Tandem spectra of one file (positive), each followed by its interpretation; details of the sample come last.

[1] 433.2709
356.2010:6 242.2260:6 204.0159:7 187.0370:14 [C4H12O6P+] 169.8441:7 169.0261:58 [C4H10O5P+] 135.1170:14 [C10H15+] 121.1012:32 [C9H13+] 112.9999:100 [CH6O4P+] 109.1019:8 [C8H13+] 95.0855:15 [C7H11+] 90.9768:12 81.0700:15 [C6H9+] 80.9481:6 69.0703:7 [C5H9+] 67.0547:11 [C5H7+] 62.9247:5 55.0547:6 [C4H7+] 53.0278:5
ID: Likely formula C22H41O6P ([M+H]+, ion C22H42O6P+). Retention time: 426 s.
Candidates, with the chance of each: CCCCCCCCC=CCCCCCCCC(=O)OCC1COP(=O)(OC)O1 as [M+H]+ (26%) | CCCCCC=CCC=CCCCCCCC=COCC(O)COP(=O)(O)OC as [M+H]+ (in silico) (9%) | CCCCCCCCC=CCCCCCCCC(=O)OCC(O)COP(=O)(O)OC as [M+H-H2O]+ (3%) | not listed (62%)

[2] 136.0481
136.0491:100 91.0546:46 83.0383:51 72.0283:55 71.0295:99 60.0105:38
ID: Ion formula probably C4H7N3NaO+. Another ion of the same compound would help confirm this. Retention time: 427 s.

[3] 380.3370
363.3106:28 [C20H43O5+ loss of NH3] 292.3399:7 195.1227:36 [C8H19O5+] 193.9134:6 169.0267:8 133.0860:41 111.9975:5 107.9670:12 100.0756:7 90.9767:25 89.0598:100 85.1012:12 [C6H13+] 71.0859:25 [C5H11+] 57.0702:21 [C4H9+] 52.9783:5
ID: Likely 3,6,9,12-Tetraoxatetracosan-1-ol, CCCCCCCCCCCCOCCOCCOCCOCCO or a close isomer (C20H42O5, [M+NH4]+). Class: Organooxygen compounds. Retention time: 428 s.
Candidates for C20H42O5 [M+NH4]+, with the chance of each: 3,6,9,12-Tetraoxatetracosan-1-ol, CCCCCCCCCCCCOCCOCCOCCOCCO (83%) | not listed (17%)

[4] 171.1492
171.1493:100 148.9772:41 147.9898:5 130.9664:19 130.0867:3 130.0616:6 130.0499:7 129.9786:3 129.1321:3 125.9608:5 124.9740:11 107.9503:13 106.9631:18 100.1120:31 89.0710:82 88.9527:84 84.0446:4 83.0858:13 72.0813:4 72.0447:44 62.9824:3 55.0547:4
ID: Likely formula C9H18N2O ([M+H]+, ion C9H19N2O+). Retention time: 428 s.

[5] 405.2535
405.2540:66 [C26H33N2O2+ (precursor)] 390.2254:25 389.2233:37 [C25H29N2O2+ loss of CH4] 388.2287:3 350.1950:14 349.1915:100 [C22H25N2O2+ loss of C4H8] 347.1768:4 [C22H23N2O2+ loss of C4H10] 334.1678:4 333.1619:12 [C21H21N2O2+ loss of C5H12] 332.1642:21 [C22H22NO2+ loss of C4H11N] 218.1540:4 216.1382:11 [C14H18NO+] 203.1182:43 [C12H15N2O+] 188.1079:20 [C12H14NO+] 123.0442:9 [C7H7O2+]
ID: Ion formula probably C26H33N2O2+. Retention time: 429 s.

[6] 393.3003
375.2891:43 [C24H39O3+ loss of H2O] 150.0267:8 149.0238:20 [C8H5O3+] 123.0442:100 [C7H7O2+] 109.8798:4 103.0398:4 [C4H7O3+] 90.9771:5 71.0858:7 [C5H11+] 57.0704:5 [C4H9+]
ID: Likely formula C24H40O4 ([M+H]+, ion C24H41O4+). Retention time: 430 s.

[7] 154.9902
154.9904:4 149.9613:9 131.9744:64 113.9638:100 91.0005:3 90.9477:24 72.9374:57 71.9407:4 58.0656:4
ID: Reads as inorganic or metal-containing ion. Retention time: 430 s.

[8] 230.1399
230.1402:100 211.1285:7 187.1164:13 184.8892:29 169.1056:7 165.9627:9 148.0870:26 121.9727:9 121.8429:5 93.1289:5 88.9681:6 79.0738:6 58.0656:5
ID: Ion formula probably C12H16N5+. A better scan would help confirm this. Retention time: 431 s.
